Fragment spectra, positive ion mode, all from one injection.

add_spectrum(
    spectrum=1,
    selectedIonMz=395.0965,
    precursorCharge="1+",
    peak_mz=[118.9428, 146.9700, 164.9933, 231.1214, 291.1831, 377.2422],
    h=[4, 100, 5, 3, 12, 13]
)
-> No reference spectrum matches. Tentative formulas, best first: C12H20N4O9P+, score 0.20. Retention 55.3 min. CE 35.

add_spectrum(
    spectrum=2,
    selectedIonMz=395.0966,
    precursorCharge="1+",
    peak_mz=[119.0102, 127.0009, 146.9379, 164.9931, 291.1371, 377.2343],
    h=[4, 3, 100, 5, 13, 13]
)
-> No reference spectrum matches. Formula: undetermined. Retention 55.4 min. CE 35.

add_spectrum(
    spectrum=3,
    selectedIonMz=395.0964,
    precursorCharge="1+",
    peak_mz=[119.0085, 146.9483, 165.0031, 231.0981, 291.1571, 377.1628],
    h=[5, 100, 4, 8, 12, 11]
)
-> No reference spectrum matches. Tentative formulas, best first: C12H20N4O9P+, score 0.82. If right, neutral C12H19N4O9P, [M+H]+. Under C12H20N4O9P+: assigned ions: 231.0981 C9H15N2O5+, 146.9483 C3O5P+, 119.0085 C2H3N2O4+. Retention 56.3 min. CE 35.

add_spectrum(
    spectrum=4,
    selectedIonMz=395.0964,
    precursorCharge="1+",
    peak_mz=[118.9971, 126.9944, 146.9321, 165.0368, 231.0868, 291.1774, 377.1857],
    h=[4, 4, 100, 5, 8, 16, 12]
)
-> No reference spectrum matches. Tentative formulas, best first: C13H24KO11+, score 0.10. Retention 56.5 min. CE 35.

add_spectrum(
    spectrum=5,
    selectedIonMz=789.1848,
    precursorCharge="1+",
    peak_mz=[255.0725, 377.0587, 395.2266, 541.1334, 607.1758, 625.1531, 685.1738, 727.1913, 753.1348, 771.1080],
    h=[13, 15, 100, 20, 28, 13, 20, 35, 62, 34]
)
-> Best ion formula, uncertain: C36H37O20+. This scan alone may not settle the call. Retention 56.7 min. CE 35.

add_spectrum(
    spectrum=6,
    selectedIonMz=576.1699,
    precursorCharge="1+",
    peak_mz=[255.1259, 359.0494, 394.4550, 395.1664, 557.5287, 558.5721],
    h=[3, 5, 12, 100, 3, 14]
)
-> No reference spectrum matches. Tentative formulas, best first: C25H31NNaO13+, score 0.23. Retention 56.7 min. CE 35.

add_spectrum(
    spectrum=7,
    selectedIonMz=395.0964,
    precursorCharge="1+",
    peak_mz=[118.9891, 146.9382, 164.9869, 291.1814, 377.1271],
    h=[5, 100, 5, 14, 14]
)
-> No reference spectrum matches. Formula: undetermined. Retention 56.8 min. CE 35.

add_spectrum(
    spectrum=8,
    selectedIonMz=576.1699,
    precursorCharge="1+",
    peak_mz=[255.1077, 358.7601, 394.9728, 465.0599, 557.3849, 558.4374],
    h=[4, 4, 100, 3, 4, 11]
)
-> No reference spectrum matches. Tentative formulas, best first: C25H31NNaO13+, score 0.17. Retention 56.9 min. CE 35.

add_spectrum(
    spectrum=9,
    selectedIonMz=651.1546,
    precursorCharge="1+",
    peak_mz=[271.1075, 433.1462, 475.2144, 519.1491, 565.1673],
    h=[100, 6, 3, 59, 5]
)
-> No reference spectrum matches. Tentative formulas, best first: C21H37N2O17P2+, score 0.12. Retention 57.2 min. CE 35.

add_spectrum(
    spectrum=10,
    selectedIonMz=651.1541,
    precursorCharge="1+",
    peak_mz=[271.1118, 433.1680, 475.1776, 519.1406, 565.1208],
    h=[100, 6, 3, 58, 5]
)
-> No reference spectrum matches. Tentative formulas, best first: C23H32N4O16P+, score 0.08. Retention 57.4 min. CE 35.

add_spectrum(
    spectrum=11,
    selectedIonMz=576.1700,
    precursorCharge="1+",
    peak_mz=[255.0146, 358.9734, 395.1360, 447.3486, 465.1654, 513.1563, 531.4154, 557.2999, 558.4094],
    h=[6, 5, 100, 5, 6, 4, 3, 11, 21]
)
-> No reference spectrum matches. Tentative formulas, best first: C19H34N3O15S+, score 0.41. Retention 57.4 min. CE 35.

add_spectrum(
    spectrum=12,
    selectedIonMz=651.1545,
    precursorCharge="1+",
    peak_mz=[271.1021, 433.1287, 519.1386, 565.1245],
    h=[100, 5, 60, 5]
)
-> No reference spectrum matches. Tentative formulas, best first: C23H32N4O16P+, score 0.15. Retention 57.4 min. CE 35.

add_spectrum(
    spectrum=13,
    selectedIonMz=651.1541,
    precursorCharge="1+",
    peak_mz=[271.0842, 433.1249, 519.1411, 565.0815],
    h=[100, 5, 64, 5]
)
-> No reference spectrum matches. Tentative formulas, best first: C23H32N4O16P+, score 0.17. Retention 57.5 min. CE 35.

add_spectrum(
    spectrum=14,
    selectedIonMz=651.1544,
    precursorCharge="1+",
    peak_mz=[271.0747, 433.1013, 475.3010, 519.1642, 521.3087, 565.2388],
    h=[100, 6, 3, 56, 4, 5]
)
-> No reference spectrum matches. Tentative formulas, best first: C23H32N4O16P+, score 0.13. Retention 57.6 min. CE 35.

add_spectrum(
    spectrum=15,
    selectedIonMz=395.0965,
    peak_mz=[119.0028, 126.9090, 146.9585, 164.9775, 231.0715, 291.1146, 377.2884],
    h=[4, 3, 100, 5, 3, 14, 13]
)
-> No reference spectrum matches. Tentative formulas, best first: C12H20N4O9P+, score 0.68. If right, neutral C12H19N4O9P, [M+H]+. Retention 57.6 min. CE 35.

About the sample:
Listed for the study as a whole: Petroselinum crispum, blank sample
Instrument: LTQ-FT (Thermo Fisher Scientific)
Run details: tissue: shoot; organism: Petroselinum crispum; treatment: cultivation shelf grown, 15N labeled
Data set: LC-MS analysis of parsley
